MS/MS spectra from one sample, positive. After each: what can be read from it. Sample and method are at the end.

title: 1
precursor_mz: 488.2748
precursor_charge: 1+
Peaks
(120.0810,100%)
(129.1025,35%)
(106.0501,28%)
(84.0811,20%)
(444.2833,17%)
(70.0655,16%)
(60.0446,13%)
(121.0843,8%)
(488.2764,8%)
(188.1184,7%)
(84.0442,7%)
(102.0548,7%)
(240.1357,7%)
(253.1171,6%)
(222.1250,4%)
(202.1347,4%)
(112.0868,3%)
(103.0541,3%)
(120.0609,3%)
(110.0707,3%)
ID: Ion formula probably C22H44NNaO7P+. The call may need more than this one scan. The spectrum may be mixed. RT = 357 s Energy setting: 32.
Peak formulas, by exact mass: m/z 488.2764 C22H44NNaO7P+ precursor; m/z 120.0810 C8H10N+; m/z 106.0501 C3H8NO3+; m/z 102.0548 C4H8NO2+; m/z 84.0811 C5H10N+; m/z 84.0442 C4H6NO+; m/z 70.0655 C4H8N+; m/z 60.0446 C2H6NO+

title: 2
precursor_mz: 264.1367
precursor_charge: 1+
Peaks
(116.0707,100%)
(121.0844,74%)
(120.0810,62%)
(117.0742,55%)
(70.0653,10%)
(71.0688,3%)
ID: Low-mass fragments fit 120.0810 C8H10N+, 116.0707 C5H10NO2+, 70.0653 C4H8N+. Possible markers: 120.0810 (phenylalanine immonium). The spectrum may be mixed. RT = 362 s Energy setting: 32.

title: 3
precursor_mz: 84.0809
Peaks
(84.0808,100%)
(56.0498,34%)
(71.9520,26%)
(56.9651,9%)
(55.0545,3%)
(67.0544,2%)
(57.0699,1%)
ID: The ion is C5H10N+. Possibly formed in the source. The spectrum may be mixed. RT = 360 s Energy setting: 32.

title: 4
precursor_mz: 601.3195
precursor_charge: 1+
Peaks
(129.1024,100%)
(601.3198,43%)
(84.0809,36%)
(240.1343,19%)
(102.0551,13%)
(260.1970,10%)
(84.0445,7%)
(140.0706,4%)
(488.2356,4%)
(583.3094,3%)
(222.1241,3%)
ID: C26H45N6O10+; most likely C26H44N6O10 as [M+H]+. No structure assigned. Likely class: Polypeptides. RT = 356 s Energy setting: 32.
Peak formulas, by exact mass: m/z 601.3198 C26H45N6O10+ precursor; m/z 260.1970 C12H26N3O3+; m/z 240.1343 C11H18N3O3+; m/z 140.0706 C7H10NO2+; m/z 129.1024 C6H13N2O+; m/z 102.0551 C4H8NO2+; m/z 84.0809 C5H10N+; m/z 84.0445 C4H6NO+

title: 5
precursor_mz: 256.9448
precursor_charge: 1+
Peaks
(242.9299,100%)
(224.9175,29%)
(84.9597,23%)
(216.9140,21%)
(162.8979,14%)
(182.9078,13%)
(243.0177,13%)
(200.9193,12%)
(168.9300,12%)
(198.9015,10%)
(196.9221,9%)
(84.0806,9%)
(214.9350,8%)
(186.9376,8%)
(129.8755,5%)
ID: Reads as inorganic or metal-containing ion. RT = 358 s Energy setting: 32.

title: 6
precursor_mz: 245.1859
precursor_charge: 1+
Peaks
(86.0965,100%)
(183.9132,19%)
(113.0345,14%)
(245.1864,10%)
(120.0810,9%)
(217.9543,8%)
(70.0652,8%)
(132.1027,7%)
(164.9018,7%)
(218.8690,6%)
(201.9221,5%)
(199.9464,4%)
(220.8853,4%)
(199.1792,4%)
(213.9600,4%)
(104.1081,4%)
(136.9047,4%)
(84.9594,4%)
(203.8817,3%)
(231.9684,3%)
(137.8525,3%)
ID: C12H25N2O3+; most likely C12H24N2O3 as [M+H]+. No structure assigned. Likely class: Carboxylic acids and derivatives. The spectrum may be mixed. RT = 360 s Energy setting: 32.
Possible structures for C12H24N2O3 [M+H]+ (probability): Leucylleucine, CC(C)CC(N)C(=O)NC(CC(C)C)C(=O)O 29%; H-Leu-Ile-OH, CCC(C)C(NC(=O)C(N)CC(C)C)C(=O)O 8%; H-Ile-Leu-OH, CCC(C)C(N)C(=O)NC(CC(C)C)C(=O)O 4%; none of these 59%
Peak formulas, by exact mass: m/z 245.1864 C12H25N2O3+ precursor; m/z 132.1027 C6H14NO2+ (loss of C6H11NO); m/z 120.0810 C8H10N+ (loss of C4H15NO3); m/z 113.0345 C4H5N2O2+ (loss of C8H20O); m/z 104.1081 C5H14NO+ (loss of C7H11NO2); m/z 86.0965 C5H12N+ (loss of C7H13NO3); m/z 70.0652 C4H8N+ (loss of C8H17NO3)

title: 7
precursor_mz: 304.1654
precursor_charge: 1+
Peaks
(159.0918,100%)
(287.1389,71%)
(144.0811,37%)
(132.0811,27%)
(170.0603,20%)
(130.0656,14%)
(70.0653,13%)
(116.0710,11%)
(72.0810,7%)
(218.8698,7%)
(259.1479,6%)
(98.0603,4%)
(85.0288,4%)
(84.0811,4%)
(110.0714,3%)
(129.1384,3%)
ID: Likely tryptophylvaline, CC(C)C(NC(=O)C(N)Cc1c[nH]c2ccccc12)C(=O)O or a close isomer (C16H21N3O3, [M+H]+). Likely class: Carboxylic acids and derivatives. RT = 356 s Energy setting: 32.
Possible structures for C16H21N3O3 [M+H]+ (probability): tryptophylvaline, CC(C)C(NC(=O)C(N)Cc1c[nH]c2ccccc12)C(=O)O 74%; none of these 26%
Peak formulas, by exact mass: m/z 287.1389 C16H19N2O3+ (loss of NH3); m/z 170.0603 C11H8NO+ (loss of C5H14N2O2); m/z 159.0918 C10H11N2+ (loss of C6H11NO3); m/z 144.0811 C10H10N+ (loss of C6H12N2O3); m/z 132.0811 C9H10N+ (loss of C7H12N2O3); m/z 130.0656 C9H8N+ (loss of C7H14N2O3); m/z 116.0710 C5H10NO2+ (loss of C11H12N2O); m/z 98.0603 C5H8NO+; m/z 72.0810 C4H10N+; m/z 70.0653 C4H8N+

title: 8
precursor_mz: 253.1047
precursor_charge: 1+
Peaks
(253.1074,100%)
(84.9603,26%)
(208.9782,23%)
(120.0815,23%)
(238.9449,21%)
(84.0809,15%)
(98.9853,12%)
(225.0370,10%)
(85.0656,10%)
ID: Reads as inorganic or metal-containing ion. A better scan would help confirm this. RT = 361 s Energy setting: 32.

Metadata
Organism or sample type: Homo sapiens
Mass spectrometer: Thermo Q Exactive HF-X Orbitrap
Sample metadata: clinical group: low semen quality; material: seminal plasma; birth outcome: Live birth; chromatography: Reversed phase; Acquity UPLC HSS T3 C18 (100 x 2.1mm, 1.8um); seminal quality: LSQ
Dataset: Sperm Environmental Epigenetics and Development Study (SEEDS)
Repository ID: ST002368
